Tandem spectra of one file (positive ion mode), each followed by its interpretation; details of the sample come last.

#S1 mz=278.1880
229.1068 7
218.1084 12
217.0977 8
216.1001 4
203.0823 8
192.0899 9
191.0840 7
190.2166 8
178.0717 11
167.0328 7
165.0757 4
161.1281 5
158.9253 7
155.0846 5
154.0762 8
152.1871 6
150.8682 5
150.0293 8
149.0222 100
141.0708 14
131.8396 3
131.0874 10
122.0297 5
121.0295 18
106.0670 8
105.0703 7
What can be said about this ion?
Small ions: 141.0708 C11H9+, 105.0703 C8H9+. RT = 448 s

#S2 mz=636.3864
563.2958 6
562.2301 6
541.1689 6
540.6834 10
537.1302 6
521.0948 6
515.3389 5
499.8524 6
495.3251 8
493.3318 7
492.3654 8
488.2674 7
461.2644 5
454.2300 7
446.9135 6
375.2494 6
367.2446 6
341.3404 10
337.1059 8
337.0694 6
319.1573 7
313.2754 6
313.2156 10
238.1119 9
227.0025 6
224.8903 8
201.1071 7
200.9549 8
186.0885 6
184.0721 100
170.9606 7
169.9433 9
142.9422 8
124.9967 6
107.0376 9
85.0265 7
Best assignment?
Ion formula probably C31H59NO10P+. Class: Glycerophospholipids. RT = 452 s.
Annotated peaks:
184.0721: C9H12O4+•
186.0885: C5H17NO4P+
313.2754: C19H37O3+
341.3404: C22H45O2+
461.2644: C23H42O7P+
495.3251: C28H48O5P+
563.2958: C27H48O10P+ loss of C4H11N

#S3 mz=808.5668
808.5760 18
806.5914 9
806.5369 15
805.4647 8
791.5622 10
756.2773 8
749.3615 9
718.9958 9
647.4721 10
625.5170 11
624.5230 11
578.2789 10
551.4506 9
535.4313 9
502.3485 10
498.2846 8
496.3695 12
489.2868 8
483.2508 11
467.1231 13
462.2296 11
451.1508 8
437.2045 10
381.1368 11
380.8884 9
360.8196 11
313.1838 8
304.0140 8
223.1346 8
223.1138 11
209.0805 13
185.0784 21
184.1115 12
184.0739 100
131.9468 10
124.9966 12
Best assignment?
C42H83NO11P+; most likely C42H82NO11P as [M+H]+. No structure assigned. RT = 474 s.
Chance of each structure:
0.45 CCCCCCCCCCCCCCCC(=O)OCC(COP(=O)([O-])OCC[N+](C)(C)C)OC(=O)CCCCCCCC1OOC(CCCCCCCC)O1 as [M+H]+
0.05 CCCCCCCCCCCCCCCC(=O)OCC(COP(=O)(O)OCC[N+](C)(C)C)OC(=O)CCCCCCCC1OOOC1CCCCCCCC as [M]+
0.50 not listed
Annotated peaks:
184.0739: C5H15NO4P+
184.1115: C13H14N+
209.0805: C11H13O4+
313.1838: C13H29O8+
496.3695: C29H53O4P+•
498.2846: C22H45NO9P+
502.3485: C23H53NO8P+
551.4506: C30H63O8+
808.5760: precursor

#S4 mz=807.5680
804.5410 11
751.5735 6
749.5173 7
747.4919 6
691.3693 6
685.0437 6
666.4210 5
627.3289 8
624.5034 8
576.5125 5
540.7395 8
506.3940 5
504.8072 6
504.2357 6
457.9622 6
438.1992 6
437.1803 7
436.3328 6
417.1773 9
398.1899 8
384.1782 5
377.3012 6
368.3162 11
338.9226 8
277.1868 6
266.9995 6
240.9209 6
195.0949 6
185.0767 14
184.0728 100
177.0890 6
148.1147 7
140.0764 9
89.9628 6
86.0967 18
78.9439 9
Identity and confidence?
Tentatively the lipid PC 38:6 (C46H80NO8P, [M+H]+). What was isolated is the M+1 isotope of that ion. RT = 513 s

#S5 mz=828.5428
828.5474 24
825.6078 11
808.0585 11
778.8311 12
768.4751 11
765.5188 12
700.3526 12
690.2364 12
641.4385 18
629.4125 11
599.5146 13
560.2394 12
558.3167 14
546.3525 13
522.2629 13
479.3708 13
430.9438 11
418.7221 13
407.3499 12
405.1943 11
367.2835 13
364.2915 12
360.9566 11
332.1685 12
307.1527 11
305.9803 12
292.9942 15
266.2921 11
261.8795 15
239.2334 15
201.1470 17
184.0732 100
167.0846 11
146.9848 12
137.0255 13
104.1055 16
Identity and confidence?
C44H79NO11P+; most likely C44H78NO11P as [M+H]+. No structure assigned. This scan alone may not settle the call. RT = 527 s.
Chance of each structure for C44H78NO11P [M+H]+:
0.30 CCCCCC=CCC1C(=CC2OC2CCCC(=O)OC(COC(=O)CCCCCCCCCCCCCCC)COP(=O)([O-])OCC[N+](C)(C)C)C(=O)CC1O
0.03 CCC=CCC(O)C=CC1C2CC(OO2)C1CC=CCCCC(=O)OC(COC(=O)CCCCCCCCCCCCCCC)COP(=O)([O-])OCC[N+](C)(C)C
0.67 not listed
Annotated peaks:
146.9848: C4H4O4P+
167.0846: C13H11+
184.0732: C5H15NO4P+
307.1527: C17H23O5+
367.2835: C22H39O4+
405.1943: C25H27NO4+•
407.3499: C26H47O3+
479.3708: C29H51O5+
560.2394: C26H41O11P+•
599.5146: C36H72O4P+
641.4385: C32H66O10P+
828.5474: precursor

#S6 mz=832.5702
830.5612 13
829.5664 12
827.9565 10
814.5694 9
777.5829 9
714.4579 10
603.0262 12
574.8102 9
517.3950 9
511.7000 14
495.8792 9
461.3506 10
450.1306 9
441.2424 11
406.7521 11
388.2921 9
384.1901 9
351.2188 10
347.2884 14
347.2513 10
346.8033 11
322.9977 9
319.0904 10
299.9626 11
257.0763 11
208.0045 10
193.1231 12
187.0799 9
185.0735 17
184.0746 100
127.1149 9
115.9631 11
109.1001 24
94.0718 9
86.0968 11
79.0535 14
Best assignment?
C44H83NO11P+; most likely C44H82NO11P as [M+H]+. No structure assigned. Class: Glycerophospholipids. RT = 531 s.
Chance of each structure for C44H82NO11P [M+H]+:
0.20 p-isopgf2-pc, CCCCCCCCCCCCCCCC(=O)OCC(COP(=O)([O-])OCC[N+](C)(C)C)OC(=O)CCCC=CCC1C(O)CC(O)C1C=CC(O)CCCCC
0.80 not listed
Annotated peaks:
79.0535: C6H7+
86.0968: C5H12N+
184.0746: C12H10NO+
193.1231: C12H17O2+
461.3506: C28H47NO4+•
714.4579: C42H67O7P+•

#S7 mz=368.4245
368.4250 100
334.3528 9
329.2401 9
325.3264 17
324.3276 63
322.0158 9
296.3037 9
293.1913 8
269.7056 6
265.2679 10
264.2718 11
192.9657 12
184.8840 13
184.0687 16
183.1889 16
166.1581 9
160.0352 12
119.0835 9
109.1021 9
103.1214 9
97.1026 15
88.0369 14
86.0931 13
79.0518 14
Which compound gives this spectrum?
Ion formula probably C25H54N+. This scan alone may not settle the call. Much of the strong signal is not assigned to this ion. RT = 533 s

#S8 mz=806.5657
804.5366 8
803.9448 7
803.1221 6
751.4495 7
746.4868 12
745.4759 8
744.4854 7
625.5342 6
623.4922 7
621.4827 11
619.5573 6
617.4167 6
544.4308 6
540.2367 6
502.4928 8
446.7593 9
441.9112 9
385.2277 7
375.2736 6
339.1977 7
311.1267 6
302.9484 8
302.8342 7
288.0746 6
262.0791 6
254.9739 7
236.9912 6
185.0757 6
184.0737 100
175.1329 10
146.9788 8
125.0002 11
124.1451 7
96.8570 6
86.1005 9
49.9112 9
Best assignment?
Probably PC 38:6, C46H80NO8P, as [M+H]+. RT = 560 s.
Annotated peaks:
125.0002: C2H6O4P+
175.1329: C9H19O3+
184.0737: C5H15NO4P+
617.4167: C33H62O8P+
621.4827: C34H70O7P+
746.4868: C43H71O8P+•

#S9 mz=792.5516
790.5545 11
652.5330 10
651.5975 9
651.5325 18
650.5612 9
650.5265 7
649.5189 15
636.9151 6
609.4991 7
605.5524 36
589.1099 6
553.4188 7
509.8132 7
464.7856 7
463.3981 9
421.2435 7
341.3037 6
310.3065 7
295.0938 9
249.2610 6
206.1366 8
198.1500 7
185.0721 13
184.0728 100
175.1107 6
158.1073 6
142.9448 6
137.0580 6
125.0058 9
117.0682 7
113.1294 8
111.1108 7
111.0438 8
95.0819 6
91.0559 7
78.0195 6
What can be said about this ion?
Ion formula probably C45H79NO8P+. Class: Glycerophospholipids. RT = 562 s.
Annotated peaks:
78.0195: CH4NO3+
111.0438: C6H7O2+
175.1107: C12H15O+
184.0728: C5H15NO4P+
198.1500: C11H20NO2+
295.0938: C11H20O7P+
341.3037: C21H41O3+
605.5524: C39H73O4+
650.5265: C39H73NO4P+
652.5330: C42H70NO4+

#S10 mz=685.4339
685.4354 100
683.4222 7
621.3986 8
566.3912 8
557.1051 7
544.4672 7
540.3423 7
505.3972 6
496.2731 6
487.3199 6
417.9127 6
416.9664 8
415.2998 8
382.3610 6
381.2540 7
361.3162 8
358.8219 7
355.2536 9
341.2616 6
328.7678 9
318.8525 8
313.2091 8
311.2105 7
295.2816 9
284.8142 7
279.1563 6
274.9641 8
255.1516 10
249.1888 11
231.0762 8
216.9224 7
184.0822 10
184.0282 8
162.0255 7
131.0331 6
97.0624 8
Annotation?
Composition C42H63NaO4P+; not identified further. Another ion of the same compound would help confirm this. RT = 563 s

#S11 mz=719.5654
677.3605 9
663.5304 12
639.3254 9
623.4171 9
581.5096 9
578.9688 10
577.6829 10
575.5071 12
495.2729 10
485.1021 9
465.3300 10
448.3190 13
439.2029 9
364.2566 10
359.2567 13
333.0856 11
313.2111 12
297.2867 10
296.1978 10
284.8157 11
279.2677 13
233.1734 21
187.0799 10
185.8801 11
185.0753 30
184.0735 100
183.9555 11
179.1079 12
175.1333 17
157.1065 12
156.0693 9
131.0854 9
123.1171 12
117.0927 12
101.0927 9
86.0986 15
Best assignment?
Small ions: 131.0854 C10H11+, 123.1171 C9H15+. RT = 567 s

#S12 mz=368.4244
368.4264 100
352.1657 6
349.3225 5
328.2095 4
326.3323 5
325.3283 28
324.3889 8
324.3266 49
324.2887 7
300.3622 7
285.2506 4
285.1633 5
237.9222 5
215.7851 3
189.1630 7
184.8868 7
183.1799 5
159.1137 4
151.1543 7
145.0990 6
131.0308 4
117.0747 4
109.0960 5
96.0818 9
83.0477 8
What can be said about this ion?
Ion formula probably C25H54N+. This scan alone may not settle the call. RT = 568 s

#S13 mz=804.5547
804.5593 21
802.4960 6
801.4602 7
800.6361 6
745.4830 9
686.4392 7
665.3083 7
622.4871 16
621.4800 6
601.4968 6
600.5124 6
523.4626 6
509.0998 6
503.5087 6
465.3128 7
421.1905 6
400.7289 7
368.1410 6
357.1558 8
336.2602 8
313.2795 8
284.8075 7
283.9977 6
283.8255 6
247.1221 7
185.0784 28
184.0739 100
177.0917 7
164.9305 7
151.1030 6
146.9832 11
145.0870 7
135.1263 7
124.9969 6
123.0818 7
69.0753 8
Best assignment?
Probably PC 38:7, C46H78NO8P, as [M+H]+. RT = 572 s.
Annotated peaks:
146.9832: C4H4O4P+
177.0917: C11H13O2+
184.0739: C5H15NO4P+
368.1410: C21H23NO3P+
421.1905: C26H30O3P+
465.3128: C27H46O4P+
745.4830: C43H70O8P+ loss of C3H9N
804.5593: precursor

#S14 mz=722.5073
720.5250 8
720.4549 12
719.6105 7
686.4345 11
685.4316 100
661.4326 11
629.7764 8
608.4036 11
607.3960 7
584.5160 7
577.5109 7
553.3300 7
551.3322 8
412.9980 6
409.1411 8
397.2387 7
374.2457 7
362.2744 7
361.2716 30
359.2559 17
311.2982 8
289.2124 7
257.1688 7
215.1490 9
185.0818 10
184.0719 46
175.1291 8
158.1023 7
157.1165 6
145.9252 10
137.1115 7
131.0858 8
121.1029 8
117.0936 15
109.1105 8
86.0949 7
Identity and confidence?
Ion formula probably C41H73NO7P+. This scan alone may not settle the call. Much of the strong signal is not assigned to this ion. RT = 573 s

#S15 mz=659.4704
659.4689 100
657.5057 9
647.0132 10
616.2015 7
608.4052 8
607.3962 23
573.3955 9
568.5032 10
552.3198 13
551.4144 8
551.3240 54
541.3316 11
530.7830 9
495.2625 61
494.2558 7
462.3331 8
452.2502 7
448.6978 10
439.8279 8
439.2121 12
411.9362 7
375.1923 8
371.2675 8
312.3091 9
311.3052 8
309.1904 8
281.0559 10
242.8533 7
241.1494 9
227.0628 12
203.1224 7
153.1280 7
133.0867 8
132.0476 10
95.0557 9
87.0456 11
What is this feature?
Small ions: 153.1280 C10H17O+, 133.0867 C6H13O3+. RT = 576 s

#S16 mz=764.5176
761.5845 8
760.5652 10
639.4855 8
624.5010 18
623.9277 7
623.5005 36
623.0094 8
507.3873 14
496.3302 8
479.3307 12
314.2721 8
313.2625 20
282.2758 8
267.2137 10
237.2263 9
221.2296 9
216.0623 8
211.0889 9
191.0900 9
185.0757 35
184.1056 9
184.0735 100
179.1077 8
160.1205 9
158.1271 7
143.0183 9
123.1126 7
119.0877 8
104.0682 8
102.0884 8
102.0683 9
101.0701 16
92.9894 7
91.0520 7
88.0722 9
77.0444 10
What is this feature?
Composition C43H75NO8P+; not identified further. Class: Glycerophospholipids. This scan alone may not settle the call. RT = 582 s.
Annotated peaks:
179.1077: C11H15O2+
184.0735: C5H15NO4P+
216.0623: C5H15NO6P+
479.3307: C28H48O4P+
624.5010: C40H66NO4+

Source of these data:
Organism: Mus musculus
Mass spectrometer: maXis
Health: healthy
Method: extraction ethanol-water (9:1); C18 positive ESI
Sex: female
Extract: ethanol-water (9:1)
Genotype: germ free
Study: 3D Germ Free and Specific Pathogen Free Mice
